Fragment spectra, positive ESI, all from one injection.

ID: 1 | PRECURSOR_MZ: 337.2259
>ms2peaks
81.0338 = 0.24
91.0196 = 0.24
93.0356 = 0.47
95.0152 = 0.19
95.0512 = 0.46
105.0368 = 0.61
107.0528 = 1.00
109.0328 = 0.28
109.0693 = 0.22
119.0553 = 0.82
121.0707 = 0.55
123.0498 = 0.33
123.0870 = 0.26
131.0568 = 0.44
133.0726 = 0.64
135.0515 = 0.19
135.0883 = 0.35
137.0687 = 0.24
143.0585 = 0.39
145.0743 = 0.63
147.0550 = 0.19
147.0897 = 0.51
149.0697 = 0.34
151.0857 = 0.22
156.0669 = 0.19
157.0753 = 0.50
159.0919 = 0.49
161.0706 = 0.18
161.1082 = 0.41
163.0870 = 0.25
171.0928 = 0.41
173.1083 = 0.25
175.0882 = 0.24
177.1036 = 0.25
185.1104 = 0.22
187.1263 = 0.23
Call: Low-mass fragments fit 81.0338 C5H5O+. Eluted at 244 s.

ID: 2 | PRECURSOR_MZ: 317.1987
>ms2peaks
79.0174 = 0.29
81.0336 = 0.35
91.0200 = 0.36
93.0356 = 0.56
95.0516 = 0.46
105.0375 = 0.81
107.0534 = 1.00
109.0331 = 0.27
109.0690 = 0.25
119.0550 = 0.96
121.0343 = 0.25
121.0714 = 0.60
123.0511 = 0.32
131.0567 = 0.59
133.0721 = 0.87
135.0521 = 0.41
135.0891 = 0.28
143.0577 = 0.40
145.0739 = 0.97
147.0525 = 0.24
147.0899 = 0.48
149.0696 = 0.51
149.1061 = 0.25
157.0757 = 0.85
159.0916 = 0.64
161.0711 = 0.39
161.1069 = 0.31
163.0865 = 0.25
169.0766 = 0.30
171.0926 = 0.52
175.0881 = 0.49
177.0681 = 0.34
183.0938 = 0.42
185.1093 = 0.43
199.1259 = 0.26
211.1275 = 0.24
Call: Low-mass fragments fit 169.0766 C11H9N2+, 161.1069 C10H13N2+, 157.0757 C10H9N2+, 81.0336 C5H5O+, 79.0174 C5H3O+. Eluted at 245 s.

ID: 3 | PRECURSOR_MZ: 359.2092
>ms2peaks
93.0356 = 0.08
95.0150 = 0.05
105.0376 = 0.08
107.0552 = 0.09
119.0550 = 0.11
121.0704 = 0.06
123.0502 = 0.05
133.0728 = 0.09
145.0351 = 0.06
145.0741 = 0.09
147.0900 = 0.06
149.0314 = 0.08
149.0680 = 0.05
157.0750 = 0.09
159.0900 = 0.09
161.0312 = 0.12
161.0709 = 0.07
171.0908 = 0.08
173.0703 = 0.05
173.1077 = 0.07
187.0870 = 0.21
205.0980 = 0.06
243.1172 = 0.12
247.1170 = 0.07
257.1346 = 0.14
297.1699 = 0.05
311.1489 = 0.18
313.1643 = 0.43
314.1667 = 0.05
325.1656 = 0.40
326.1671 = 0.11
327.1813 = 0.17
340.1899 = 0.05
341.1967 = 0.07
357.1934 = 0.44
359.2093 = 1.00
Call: Mass differences fit CH4O to 327.1813. Low-mass fragments fit 173.1077 C11H13N2+. Eluted at 244 s.

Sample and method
Source: Sarcophyton glaucum
Instrument: maXis
Preparation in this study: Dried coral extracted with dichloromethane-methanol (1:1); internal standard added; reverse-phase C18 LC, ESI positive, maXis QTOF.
Sample metadata: method: C18 reverse phase, ESI positive, maXis; extract: dichloromethane-methanol (1:1); latitude and longitude as deposited: 7.83 N, 134.52 E; genotype: clade F; material: soft coral tissue, dried
Study: Sarcophyton coral samples from Palau
